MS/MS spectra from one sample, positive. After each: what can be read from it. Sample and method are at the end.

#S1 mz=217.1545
80.9484:56 84.0450:5[C4H6NO+] 90.9773:8 91.0546:5[C7H7+] 95.0496:7[C6H7O+] 97.0649:5[C6H9O+] 111.0440:5[C6H7O2+] 111.0808:5[C7H11O+] 114.0556:9[C5H8NO2+] 116.0711:5[C5H10NO2+] 118.0865:62[C5H12NO2+ (C5H9NO lost)] 121.1014:5[C9H13+ (CH8N2O3 lost)] 125.0601:6[C7H9O2+ (C3H12N2O lost)] 126.0556:5 128.0702:5[C6H10NO2+ (C4H11NO lost)] 129.1027:5[C6H13N2O+ (C4H8O2 lost)] 143.0856:5 155.0704:5 157.0990:6 171.1174:8 171.1489:35[C9H19N2O+ (CH2O2 lost)] 172.0974:5[C8H14NO3+ (C2H7N lost)] 172.1124:5 175.1089:5[C7H15N2O3+ (C3H6 lost)] 188.9735:8 189.1267:5 199.1090:7 217.1552:100[C10H21N2O3+ precursor]
Assignment: Ion C10H21N2O3+, likely [M+H]+ of C10H20N2O3; structure open. Class: Carboxylic acids and derivatives. Estimated probability 0.80. Eluted at 1.2 min.

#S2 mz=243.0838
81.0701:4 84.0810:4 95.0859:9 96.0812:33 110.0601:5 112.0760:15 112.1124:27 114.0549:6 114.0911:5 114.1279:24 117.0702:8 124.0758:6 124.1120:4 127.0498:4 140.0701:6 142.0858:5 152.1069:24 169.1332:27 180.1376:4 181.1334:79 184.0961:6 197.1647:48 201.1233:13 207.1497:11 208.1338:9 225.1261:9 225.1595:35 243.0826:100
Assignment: Fragments with one fitting formula: 124.0758 C7H10NO+, 117.0702 C9H9+, 114.0549 C5H8NO2+, 112.0760 C6H10NO+, 110.0601 C6H8NO+, 96.0812 C6H10N+, 84.0810 C5H10N+. Eluted at 1.2 min.

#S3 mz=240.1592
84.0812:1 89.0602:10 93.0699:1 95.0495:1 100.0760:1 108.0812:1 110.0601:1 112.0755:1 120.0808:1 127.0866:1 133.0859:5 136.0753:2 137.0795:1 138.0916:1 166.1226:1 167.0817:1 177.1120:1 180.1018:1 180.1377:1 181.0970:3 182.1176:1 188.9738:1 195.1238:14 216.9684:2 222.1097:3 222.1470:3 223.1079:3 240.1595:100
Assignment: Tentative composition C13H22NO3+. Eluted at 1.2 min.

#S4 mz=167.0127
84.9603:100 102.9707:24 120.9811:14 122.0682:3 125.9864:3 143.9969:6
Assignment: Likely inorganic or metal-containing ion. Estimated probability 0.80. Eluted at 1.2 min.

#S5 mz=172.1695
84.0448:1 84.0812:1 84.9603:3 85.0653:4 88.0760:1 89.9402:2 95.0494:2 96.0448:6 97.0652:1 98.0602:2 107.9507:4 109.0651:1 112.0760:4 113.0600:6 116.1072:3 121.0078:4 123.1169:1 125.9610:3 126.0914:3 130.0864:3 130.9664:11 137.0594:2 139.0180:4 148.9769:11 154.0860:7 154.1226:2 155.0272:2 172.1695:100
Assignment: Tentative composition C10H22NO+. Eluted at 1.2 min.

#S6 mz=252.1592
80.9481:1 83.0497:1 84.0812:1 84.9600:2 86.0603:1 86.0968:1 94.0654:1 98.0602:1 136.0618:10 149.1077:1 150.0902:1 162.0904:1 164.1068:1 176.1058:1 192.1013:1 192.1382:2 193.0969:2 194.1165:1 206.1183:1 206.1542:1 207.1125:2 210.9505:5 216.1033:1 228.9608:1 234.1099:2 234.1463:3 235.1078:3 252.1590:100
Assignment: Tentative composition C14H22NO3+. Another ion of the same compound would help confirm this. Eluted at 1.2 min.

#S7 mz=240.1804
81.0340:3 84.0814:3 89.0602:53[C4H9O2+] 107.0707:7[C4H11O3+] 108.0813:3 120.0811:5 124.0756:4 127.0869:8 133.0859:31 136.0758:5 138.0910:6 139.0868:3 151.0964:8[C6H15O4+ (C4H11NO lost)] 152.0699:3 153.1021:3 163.1120:3 176.1055:3 177.1122:9[C8H17O4+ (C2H9NO lost)] 180.1012:3 180.1383:7 181.0971:11 194.1534:5 195.1232:100[C8H19O5+ (C2H7N lost)] 204.1390:3 216.9682:6 222.1130:15 222.1476:17 223.1079:13
Assignment: Ion C10H26NO5+, likely [M+NH4]+ of C10H22O5; structure open. Estimated probability 0.89. Eluted at 1.2 min.
Possible structures for C10H22O5 [M+NH4]+ (probability): 3,6,9,12-Tetraoxatetradecan-1-ol, CCOCCOCCOCCOCCO (0.43); something else (0.57)

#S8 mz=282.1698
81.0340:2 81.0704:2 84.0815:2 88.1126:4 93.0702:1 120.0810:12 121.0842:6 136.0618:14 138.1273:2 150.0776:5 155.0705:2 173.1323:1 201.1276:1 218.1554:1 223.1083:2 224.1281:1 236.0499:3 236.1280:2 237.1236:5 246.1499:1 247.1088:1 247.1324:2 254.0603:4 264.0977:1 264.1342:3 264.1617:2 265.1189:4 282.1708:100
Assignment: Ion formula C15H24NO4+; adduct and structure open. Eluted at 1.3 min.

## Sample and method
Source given for the study: environmental samples
Acquired on: Q Exactive
Preparation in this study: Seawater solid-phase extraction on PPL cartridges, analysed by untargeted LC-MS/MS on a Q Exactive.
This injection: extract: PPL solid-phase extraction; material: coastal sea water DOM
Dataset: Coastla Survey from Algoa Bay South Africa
